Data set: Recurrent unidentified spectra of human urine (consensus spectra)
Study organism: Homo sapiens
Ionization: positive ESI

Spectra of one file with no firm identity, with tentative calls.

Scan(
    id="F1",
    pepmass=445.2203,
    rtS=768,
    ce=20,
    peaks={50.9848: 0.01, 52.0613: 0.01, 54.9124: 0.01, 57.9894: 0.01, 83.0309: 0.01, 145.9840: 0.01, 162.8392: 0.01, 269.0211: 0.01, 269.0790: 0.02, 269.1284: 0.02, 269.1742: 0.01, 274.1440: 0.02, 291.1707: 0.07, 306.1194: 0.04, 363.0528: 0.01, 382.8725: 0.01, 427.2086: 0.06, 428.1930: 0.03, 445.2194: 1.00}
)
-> Precursor loses NH3 to 428.1930. Ion C21H29N6O5+, likely [M+H]+ of C21H28N6O5; structure open. A better scan would help confirm this.

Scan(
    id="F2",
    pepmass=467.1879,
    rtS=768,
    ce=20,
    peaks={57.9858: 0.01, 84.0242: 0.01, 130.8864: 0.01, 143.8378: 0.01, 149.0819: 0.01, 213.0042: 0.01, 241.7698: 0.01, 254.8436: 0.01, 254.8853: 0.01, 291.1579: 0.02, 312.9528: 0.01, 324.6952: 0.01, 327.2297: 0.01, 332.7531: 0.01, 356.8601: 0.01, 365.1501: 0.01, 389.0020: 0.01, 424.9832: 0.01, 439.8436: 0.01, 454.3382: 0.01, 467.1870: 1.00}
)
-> Tentative composition C21H32NaO10+. Another ion of the same compound would help confirm this.

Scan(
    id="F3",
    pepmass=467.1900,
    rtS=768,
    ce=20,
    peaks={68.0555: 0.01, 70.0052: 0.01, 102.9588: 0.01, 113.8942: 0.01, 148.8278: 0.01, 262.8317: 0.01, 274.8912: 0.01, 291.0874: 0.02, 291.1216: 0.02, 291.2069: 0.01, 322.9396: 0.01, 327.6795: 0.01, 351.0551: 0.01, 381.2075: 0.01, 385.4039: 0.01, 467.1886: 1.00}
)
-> Ion formula C21H32NaO10+; adduct and structure open. Another ion of the same compound would help confirm this.

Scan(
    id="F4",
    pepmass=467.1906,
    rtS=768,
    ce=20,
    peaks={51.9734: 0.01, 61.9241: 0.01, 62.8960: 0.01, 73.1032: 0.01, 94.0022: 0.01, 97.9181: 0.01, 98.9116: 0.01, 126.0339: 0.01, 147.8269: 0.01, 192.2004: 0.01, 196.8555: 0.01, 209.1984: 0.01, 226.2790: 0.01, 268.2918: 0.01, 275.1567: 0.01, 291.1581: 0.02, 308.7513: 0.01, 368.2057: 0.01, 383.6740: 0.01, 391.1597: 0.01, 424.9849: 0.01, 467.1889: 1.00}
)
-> Precursor loses C6H8O6 to 291.1581. Tentative composition C21H32NaO10+. Another ion of the same compound would help confirm this.

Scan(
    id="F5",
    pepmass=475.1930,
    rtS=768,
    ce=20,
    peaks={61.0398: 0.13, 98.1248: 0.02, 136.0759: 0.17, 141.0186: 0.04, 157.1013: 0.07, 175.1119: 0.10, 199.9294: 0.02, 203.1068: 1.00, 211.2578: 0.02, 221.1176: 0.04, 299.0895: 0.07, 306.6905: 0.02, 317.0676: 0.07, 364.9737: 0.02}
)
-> Small ions: 157.1013 C12H13+, 136.0759 C8H10NO+. Commonly read as 136.0759 (tyrosine immonium), though other structures fit. Ranked ion formulas (unconfirmed): C20H31N2O11+, score 0.39. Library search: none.

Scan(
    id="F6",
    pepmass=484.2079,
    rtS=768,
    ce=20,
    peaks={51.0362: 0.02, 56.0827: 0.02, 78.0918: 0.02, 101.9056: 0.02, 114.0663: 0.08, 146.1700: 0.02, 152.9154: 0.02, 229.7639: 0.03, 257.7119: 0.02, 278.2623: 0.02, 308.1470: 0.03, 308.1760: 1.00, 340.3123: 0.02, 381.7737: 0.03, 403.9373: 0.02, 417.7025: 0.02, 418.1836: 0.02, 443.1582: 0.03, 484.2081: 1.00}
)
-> Precursor loses C6H8O6 to 308.1760. Ion C25H30N3O7+, likely [M+H]+ of C25H29N3O7; structure open. Class: Azoles. A better scan would help confirm this.
Structure candidates for C25H29N3O7 [M+H]+, most likely first: CCN(C(=O)Cc1c(-c2ccc(C)cc2)nc2ccc(C)cn12)C1OC(C(=O)O)C(O)C(O)C1O (in silico) 0.18; something else 0.82

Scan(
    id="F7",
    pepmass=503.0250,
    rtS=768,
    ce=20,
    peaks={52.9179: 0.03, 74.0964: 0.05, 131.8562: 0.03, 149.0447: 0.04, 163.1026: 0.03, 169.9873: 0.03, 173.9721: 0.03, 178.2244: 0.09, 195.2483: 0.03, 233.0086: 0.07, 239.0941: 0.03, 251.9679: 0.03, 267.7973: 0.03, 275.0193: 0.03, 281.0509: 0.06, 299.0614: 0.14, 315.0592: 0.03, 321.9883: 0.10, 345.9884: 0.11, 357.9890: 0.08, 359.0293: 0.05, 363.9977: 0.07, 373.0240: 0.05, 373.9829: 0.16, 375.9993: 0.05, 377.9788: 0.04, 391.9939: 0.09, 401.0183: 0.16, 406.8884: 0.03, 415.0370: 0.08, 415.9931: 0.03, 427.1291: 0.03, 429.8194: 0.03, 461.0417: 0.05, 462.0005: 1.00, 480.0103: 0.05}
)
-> Precursor loses C5H7NO3 to 373.9829. Small ions: 74.0964 C4H12N+. No confident formula. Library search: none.

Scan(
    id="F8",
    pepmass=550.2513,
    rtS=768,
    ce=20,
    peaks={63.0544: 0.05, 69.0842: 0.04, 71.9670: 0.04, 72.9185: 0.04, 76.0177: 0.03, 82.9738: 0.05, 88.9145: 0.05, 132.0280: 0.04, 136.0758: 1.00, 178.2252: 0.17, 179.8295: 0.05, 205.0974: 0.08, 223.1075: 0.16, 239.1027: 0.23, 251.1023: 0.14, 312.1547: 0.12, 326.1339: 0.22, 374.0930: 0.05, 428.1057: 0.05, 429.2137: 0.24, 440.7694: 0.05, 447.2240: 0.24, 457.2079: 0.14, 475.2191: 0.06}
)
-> Fragment formulas: 447.2240 C22H31N4O6+, 136.0758 C8H10NO+. Ion C25H36N5O9+, likely [M+H]+ of C25H35N5O9; structure open. Class: Polypeptides.

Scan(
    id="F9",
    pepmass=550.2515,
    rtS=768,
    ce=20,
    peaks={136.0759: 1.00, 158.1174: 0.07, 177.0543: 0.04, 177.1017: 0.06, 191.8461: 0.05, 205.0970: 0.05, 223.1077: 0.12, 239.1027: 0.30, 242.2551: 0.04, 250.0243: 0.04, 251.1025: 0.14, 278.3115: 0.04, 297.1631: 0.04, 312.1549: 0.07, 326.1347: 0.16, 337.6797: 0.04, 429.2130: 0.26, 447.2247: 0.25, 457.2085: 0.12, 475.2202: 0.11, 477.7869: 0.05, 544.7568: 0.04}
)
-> Precursor loses C2H5NO2 to 475.2202. Main product ions: 447.2247 C22H31N4O6+, 239.1027 C11H15N2O4+, 136.0759 C8H10NO+. Ion C25H36N5O9+, likely [M+H]+ of C25H35N5O9; structure open. Class: Polypeptides.

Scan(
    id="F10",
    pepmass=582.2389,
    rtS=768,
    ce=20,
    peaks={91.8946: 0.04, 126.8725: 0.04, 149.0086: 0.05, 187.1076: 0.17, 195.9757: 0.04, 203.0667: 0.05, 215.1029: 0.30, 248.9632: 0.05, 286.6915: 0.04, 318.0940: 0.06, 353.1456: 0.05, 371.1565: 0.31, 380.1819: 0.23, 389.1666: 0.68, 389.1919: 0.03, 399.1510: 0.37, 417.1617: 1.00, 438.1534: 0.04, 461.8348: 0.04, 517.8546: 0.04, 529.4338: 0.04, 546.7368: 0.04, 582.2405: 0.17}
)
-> Peaks explained: 417.1617 C16H25N4O9+, 399.1510 C16H23N4O8+, 389.1666 C15H25N4O8+, 380.1819 C18H26N3O6+, 215.1029 C9H15N2O4+, 187.1076 C8H15N2O3+. Tentative composition C25H36N5O11+.

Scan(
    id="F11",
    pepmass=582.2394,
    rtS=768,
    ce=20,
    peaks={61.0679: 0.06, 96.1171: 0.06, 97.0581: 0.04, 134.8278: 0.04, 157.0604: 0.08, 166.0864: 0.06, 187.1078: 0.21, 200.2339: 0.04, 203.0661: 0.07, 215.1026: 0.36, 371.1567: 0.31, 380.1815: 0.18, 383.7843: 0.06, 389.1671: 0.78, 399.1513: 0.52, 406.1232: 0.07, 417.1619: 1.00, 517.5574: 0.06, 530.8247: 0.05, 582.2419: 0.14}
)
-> Assigned ions: 417.1619 C16H25N4O9+, 399.1513 C16H23N4O8+, 389.1671 C15H25N4O8+. Tentative composition C25H36N5O11+.

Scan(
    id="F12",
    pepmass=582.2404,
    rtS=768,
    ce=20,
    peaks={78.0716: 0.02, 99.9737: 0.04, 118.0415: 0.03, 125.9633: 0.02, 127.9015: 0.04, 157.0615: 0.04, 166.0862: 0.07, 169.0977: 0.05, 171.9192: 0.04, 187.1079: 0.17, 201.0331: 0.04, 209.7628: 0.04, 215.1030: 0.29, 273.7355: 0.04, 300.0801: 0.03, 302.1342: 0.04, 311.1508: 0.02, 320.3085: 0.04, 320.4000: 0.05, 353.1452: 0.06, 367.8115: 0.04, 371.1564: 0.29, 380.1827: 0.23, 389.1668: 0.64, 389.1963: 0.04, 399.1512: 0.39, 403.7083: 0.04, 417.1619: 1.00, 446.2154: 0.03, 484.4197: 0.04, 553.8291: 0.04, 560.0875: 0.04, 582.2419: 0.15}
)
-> Main product ions: 417.1619 C16H25N4O9+, 399.1512 C16H23N4O8+, 389.1668 C15H25N4O8+. Tentative composition C25H36N5O11+.

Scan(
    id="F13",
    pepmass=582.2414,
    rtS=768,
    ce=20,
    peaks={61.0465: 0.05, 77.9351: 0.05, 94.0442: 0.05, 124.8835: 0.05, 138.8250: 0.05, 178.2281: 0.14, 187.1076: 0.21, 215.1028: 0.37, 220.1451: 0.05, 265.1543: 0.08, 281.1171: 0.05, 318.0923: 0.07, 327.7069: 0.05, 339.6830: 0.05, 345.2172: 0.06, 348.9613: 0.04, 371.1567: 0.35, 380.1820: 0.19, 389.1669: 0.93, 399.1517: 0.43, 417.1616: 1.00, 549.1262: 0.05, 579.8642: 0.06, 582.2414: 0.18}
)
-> Peaks explained: 417.1616 C16H25N4O9+, 389.1669 C15H25N4O8+. Tentative composition C25H36N5O11+.

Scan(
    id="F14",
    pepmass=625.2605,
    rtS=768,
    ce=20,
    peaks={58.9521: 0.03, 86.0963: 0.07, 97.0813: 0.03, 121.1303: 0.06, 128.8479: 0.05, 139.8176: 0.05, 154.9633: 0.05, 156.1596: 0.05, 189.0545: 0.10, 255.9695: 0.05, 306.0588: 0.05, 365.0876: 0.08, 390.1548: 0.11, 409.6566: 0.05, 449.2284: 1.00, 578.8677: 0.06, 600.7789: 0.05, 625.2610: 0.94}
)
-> Precursor loses C6H8O6 to 449.2284. Small ions: 86.0963 C5H12N+. Ranked ion formulas (unconfirmed): C29H41N2O13+, score 0.11. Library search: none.

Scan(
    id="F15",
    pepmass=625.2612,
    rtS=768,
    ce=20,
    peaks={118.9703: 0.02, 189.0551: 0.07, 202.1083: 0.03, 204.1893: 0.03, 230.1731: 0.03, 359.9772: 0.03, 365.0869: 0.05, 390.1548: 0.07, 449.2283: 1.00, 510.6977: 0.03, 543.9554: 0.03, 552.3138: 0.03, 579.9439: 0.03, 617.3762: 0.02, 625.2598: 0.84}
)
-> Precursor loses C6H8O6 to 449.2283. Ranked ion formulas (unconfirmed): C29H41N2O13+, score 0.13. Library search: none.

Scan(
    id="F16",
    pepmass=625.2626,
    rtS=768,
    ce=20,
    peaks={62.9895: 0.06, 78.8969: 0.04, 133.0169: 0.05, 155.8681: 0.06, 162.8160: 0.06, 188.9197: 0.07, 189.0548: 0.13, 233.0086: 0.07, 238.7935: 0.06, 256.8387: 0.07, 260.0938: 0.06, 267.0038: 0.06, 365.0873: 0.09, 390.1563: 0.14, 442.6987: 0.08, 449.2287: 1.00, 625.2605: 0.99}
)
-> No confident formula. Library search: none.
